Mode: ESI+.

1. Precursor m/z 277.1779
67.055 13 <C5H7+>
79.055 17 <C6H7+>
81.071 17 <C6H9+>
91.055 7 <C7H7+>
93.071 26 <C7H9+>
95.086 17 <C7H11+>
105.071 7 <C8H9+>
107.086 16 <C8H11+>
119.086 7 <C9H11+>
121.102 14 <C9H13+>
133.101 7 <C10H13+>
135.117 13 <C10H15+>
259.207 8
277.178 100 <C15H26NaO3+ precursor>
Result: Best ion formula, uncertain: C15H26NaO3+. (p = 0.72). Observed at 975 s.

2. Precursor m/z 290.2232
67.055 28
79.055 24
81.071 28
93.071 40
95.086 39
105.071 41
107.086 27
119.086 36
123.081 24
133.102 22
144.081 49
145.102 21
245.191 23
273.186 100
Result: Formula candidates: C17H28N3O+, score 0.64. The first would be C17H27N3O as [M+H]+. Assuming C17H28N3O+: main product ions: 145.102 C11H13+, 144.081 C10H10N+, 133.102 C10H13+, 123.081 C8H11O+, 119.086 C9H11+, 107.086 C8H11+, 105.071 C8H9+, 95.086 C7H11+, 93.071 C7H9+, 81.071 C6H9+, 79.055 C6H7+, 67.055 C5H7+. Observed at 980 s.

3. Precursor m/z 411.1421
72.081 3
81.071 8 <C6H9+>
93.071 4 <C7H9+>
95.086 4 <C7H11+>
105.070 5 <C8H9+>
107.086 3 <C8H11+>
121.102 3 <C9H13+>
133.102 3 <C10H13+>
169.047 9 <C6H10NaO4+>
265.085 8 <C15H14NaO3+>
277.218 12
375.212 3
394.260 3
411.143 100 <C21H24NaO7+ precursor>
Result: C21H24NaO7+; most likely C21H24O7 as [M+Na]+. No structure assigned. (p = 0.95). Observed at 976 s.

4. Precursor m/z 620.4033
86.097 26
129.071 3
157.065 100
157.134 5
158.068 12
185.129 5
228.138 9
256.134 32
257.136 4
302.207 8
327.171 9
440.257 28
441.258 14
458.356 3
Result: Fragments with one fitting formula: 157.065 C11H9O+, 86.097 C5H12N+. Observed at 975 s.

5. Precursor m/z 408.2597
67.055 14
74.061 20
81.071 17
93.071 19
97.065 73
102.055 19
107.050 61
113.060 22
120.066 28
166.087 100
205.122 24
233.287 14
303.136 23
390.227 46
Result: Fragments with one fitting formula: 120.066 C4H10NO3+, 113.060 C6H9O2+, 107.050 C7H7O+, 102.055 C4H8NO2+, 97.065 C6H9O+, 93.071 C7H9+, 81.071 C6H9+, 74.061 C3H8NO+, 67.055 C5H7+. Observed at 980 s.

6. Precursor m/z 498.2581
112.037 10 <C3H7NNaO2+>
182.080 3 <C7H13NNaO3+>
237.086 3 <C9H14N2NaO4+>
253.116 12 <C10H18N2NaO4+>
268.132 3
296.126 6 <C13H18N3O5+>
314.137 5 <C13H20N3O6+>
366.201 1
367.164 8 <C19H24N2NaO4+>
368.168 1
385.175 38 <C19H26N2NaO5+>
386.177 8
480.250 1
498.259 100 <C25H37N3NaO6+ precursor>
Result: C25H37N3NaO6+; most likely C25H37N3O6 as [M+Na]+. No structure assigned. (p = 0.84). Observed at 978 s.

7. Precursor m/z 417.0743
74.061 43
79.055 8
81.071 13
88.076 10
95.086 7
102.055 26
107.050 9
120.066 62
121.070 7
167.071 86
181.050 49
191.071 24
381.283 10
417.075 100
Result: Fragments with one fitting formula: 120.066 C4H10NO3+, 107.050 C7H7O+, 102.055 C4H8NO2+, 88.076 C4H10NO+, 81.071 C6H9+, 79.055 C6H7+, 74.061 C3H8NO+. Observed at 986 s.

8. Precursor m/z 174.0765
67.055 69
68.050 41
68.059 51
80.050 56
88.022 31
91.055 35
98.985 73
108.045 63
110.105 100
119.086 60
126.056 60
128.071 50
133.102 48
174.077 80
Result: Best ion formula, uncertain: C7H12NO4+. Observed at 981 s.

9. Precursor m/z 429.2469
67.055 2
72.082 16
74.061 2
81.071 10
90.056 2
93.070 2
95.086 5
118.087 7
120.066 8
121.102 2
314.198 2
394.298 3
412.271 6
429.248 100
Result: Fragments with one fitting formula: 121.102 C9H13+, 120.066 C4H10NO3+, 118.087 C5H12NO2+, 95.086 C7H11+, 93.070 C7H9+, 90.056 C3H8NO2+, 81.071 C6H9+, 74.061 C3H8NO+, 67.055 C5H7+. Observed at 990 s.

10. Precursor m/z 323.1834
59.050 4 <C3H7O+>
69.071 4 <C5H9+>
81.071 7 <C6H9+>
87.045 29 <C4H7O2+>
91.055 3 <C7H7+>
93.071 4 <C7H9+>
95.086 9 <C7H11+>
101.060 4 <C5H9O2+>
102.055 12
109.102 3 <C8H13+>
121.102 7 <C9H13+>
305.174 9 <C16H26NaO4+ (H2O lost)>
306.208 12
323.185 100 <C16H28NaO5+ precursor>
Result: Best ion formula, uncertain: C16H28NaO5+. (p = 0.67). Observed at 980 s.

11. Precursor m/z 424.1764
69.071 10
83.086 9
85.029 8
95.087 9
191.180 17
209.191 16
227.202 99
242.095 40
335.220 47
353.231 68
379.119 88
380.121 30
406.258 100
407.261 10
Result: Losses from the precursor: C2H7N to 379.119. Fragments with one fitting formula: 95.087 C7H11+, 85.029 C4H5O2+, 83.086 C6H11+. Observed at 989 s.

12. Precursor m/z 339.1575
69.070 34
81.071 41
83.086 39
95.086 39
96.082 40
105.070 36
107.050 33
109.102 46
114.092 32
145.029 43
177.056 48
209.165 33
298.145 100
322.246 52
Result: Fragments with one fitting formula: 114.092 C6H12NO+, 109.102 C8H13+, 107.050 C7H7O+, 105.070 C8H9+, 96.082 C6H10N+, 95.086 C7H11+, 83.086 C6H11+, 81.071 C6H9+, 69.070 C5H9+. Observed at 987 s.

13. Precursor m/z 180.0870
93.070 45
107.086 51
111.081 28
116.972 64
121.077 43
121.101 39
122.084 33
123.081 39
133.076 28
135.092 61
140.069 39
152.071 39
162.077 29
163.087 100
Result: C6H14NO5+; most likely C6H13NO5 as [M+H]+. No structure assigned. Much of the strong signal is not assigned to this ion. Observed at 980 s.

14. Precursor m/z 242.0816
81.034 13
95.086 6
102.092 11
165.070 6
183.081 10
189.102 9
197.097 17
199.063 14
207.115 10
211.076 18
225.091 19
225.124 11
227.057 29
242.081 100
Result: Fragments with one fitting formula: 102.092 C5H12NO+, 81.034 C5H5O+. Observed at 979 s.

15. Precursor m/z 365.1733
69.071 2 <C5H9+>
81.070 2 <C6H9+>
90.056 6
95.086 3 <C7H11+>
99.044 2 <C5H7O2+>
106.051 3
107.086 2 <C8H11+>
119.086 2 <C9H11+>
182.050 24 <C11H11K+•>
194.051 6 <C12H11K+•>
250.113 22 <C16H19K+•>
277.217 3
295.229 2
365.174 100 <C18H30KO5+ precursor>
Result: Best ion formula, uncertain: C18H30KO5+. Another ion of the same compound would help confirm this. (p = 0.72). Observed at 983 s.

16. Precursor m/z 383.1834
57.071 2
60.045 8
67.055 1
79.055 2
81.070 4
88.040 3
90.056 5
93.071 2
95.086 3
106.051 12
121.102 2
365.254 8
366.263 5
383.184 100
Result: Fragments with one fitting formula: 121.102 C9H13+, 106.051 C3H8NO3+, 95.086 C7H11+, 93.071 C7H9+, 90.056 C3H8NO2+, 88.040 C3H6NO2+, 81.070 C6H9+, 79.055 C6H7+, 67.055 C5H7+, 57.071 C4H9+. Observed at 978 s.

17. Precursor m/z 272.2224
81.071 10 <C6H9+>
91.055 13 <C7H7+>
93.071 10 <C7H9+>
95.086 11 <C7H11+>
105.070 29 <C8H9+>
119.086 100 <C9H11+>
131.086 12 <C10H11+>
133.065 10 <C9H9O+>
133.102 30 <C10H13+>
143.086 15 <C11H11+>
145.102 14 <C11H13+>
161.097 27
245.190 19
255.175 10
Result: C15H30NO3+; most likely C15H26O3 as [M+NH4]+. No structure assigned. (p = 0.79). Observed at 975 s.

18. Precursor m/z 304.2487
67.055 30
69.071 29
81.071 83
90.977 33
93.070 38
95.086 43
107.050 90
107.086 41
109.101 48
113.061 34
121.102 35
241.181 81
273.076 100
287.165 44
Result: Fragments with one fitting formula: 95.086 C7H11+, 93.070 C7H9+, 81.071 C6H9+, 69.071 C5H9+. Observed at 983 s.

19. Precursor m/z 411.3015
67.055 15 <C5H7+>
72.082 70 <C4H10N+>
80.949 28
81.071 21 <C6H9+>
95.086 14 <C7H11+>
105.070 59 <C8H9+>
106.050 13
118.087 26 <C5H12NO2+>
122.097 37 <C8H12N+>
157.065 38 <C11H9O+>
206.155 100 <C13H20NO+>
277.218 24 <C18H29O2+>
375.212 36
376.212 14
Result: Best ion formula, uncertain: C26H39N2O2+. (p = 0.82). Observed at 974 s.

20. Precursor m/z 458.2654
72.082 6 <C4H10N+>
86.097 9 <C5H12N+>
128.063 3
129.071 11 <C10H9+>
132.102 4
157.065 100 <C11H9O+>
158.069 14
203.140 4
228.139 14 <C15H18NO+>
229.142 3
256.134 36 <C16H18NO2+>
257.137 10
327.171 2
391.187 2
Result: C25H36N3O5+; most likely C25H35N3O5 as [M+H]+. No structure assigned. (p = 0.78). Observed at 979 s.

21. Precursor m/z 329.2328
67.055 50 <C5H7+>
81.071 49 <C6H9+>
93.071 30 <C7H9+>
95.086 39 <C7H11+>
97.102 22 <C7H13+>
98.985 100
107.086 21 <C8H11+>
109.102 59 <C8H13+>
121.065 27 <C8H9O+>
173.118 69 <C9H17O3+>
275.202 34 <C18H27O2+ (3 H2O lost)>
285.077 85
293.212 56
311.222 29
Result: Composition C18H33O5+; not identified further. (p = 1.00). Observed at 988 s.

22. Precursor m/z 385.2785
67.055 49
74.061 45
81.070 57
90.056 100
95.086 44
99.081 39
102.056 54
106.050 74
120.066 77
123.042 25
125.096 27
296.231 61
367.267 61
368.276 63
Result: Best ion formula, uncertain: C21H38NO5+. The selected precursor is its M+1 isotope peak. (p = 0.67). Observed at 987 s.

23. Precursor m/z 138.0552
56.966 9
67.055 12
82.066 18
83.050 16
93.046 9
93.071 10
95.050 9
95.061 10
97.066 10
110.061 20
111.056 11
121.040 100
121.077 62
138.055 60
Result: Best ion formula, uncertain: C7H8NO2+. Much of the strong signal is not assigned to this ion. Observed at 981 s.

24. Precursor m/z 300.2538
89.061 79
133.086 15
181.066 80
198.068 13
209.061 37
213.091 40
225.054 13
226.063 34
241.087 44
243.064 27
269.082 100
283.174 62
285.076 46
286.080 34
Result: Fragments with one fitting formula: 89.061 C4H9O2+. Observed at 975 s.

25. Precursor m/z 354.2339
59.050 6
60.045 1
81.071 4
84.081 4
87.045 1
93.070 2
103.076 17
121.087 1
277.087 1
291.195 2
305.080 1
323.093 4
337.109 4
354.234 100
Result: Fragments with one fitting formula: 121.087 C5H13O3+, 103.076 C5H11O2+, 93.070 C7H9+, 87.045 C4H7O2+, 84.081 C5H10N+, 81.071 C6H9+, 59.050 C3H7O+. Observed at 982 s.

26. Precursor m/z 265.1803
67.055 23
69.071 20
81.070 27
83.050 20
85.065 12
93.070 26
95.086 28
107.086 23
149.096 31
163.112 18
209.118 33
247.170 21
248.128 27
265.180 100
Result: Losses from the precursor: H2O to 247.170, C4H8 to 209.118. Fragments with one fitting formula: 107.086 C8H11+, 95.086 C7H11+, 93.070 C7H9+, 85.065 C5H9O+, 83.050 C5H7O+, 81.070 C6H9+, 69.071 C5H9+, 67.055 C5H7+. Observed at 986 s.

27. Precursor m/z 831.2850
175.037 75 <C8H8NaO3+>
176.042 3
439.141 3
453.154 11 <C23H26NaO8+>
636.216 2
831.286 100 <C42H48NaO16+ precursor>
Result: C42H48NaO16+; most likely C42H48O16 as [M+Na]+. No structure assigned. (p = 0.83). Observed at 988 s.
Chance of each structure for C42H48O16 [M+Na]+: COc1cc(C(=O)C(CO)Oc2c(OC)cc(C3OCC4C(c5cc(OC)c(OC(CO)C(O)c6ccc(O)c(OC)c6)c(OC)c5)OCC34)cc2OC)ccc1O (in silico) 0.07; COc1cc(C(=O)C(CO)Oc2ccc(C(O)C(CO)Oc3c(OC)cc(C4OCC5C(c6cc(OC)c(O)c(OC)c6)OCC45)cc3OC)cc2OC)ccc1O (in silico) 0.03; COc1cc(C(=O)C(CO)Oc2c(OC)cc(C3OCC4C(c5cc(OC)c(OC(CO)C(O)c6cccc(O)c6OC)c(OC)c5)OCC34)cc2OC)ccc1O (in silico) 0.03; none of these 0.87

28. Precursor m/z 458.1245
132.045 14 <C8H6NO+>
157.065 29 <C11H9O+>
239.071 11 <C15H11O3+>
252.079 15 <C16H12O3+•>
256.134 15
324.104 5 <C22H14NO2+>
338.118 5
353.103 4 <C20H17O6+>
356.132 7
366.114 6 <C24H16NO3+ (C2H4O4 lost)>
369.100 4
384.124 100 <C24H18NO4+ (C2H2O3 lost)>
385.126 30
458.123 10 <C26H20NO7+ precursor>
Result: Best ion formula, uncertain: C26H20NO7+. (p = 0.51). Observed at 983 s.

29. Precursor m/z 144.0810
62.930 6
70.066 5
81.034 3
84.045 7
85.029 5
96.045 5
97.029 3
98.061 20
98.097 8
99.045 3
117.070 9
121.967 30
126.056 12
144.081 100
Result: Best ion formula, uncertain: C10H10N+. Observed at 980 s.

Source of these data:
Source: Cyrtopodium glutiniferum
Mass spectrometer: Q Exactive Plus
Preparation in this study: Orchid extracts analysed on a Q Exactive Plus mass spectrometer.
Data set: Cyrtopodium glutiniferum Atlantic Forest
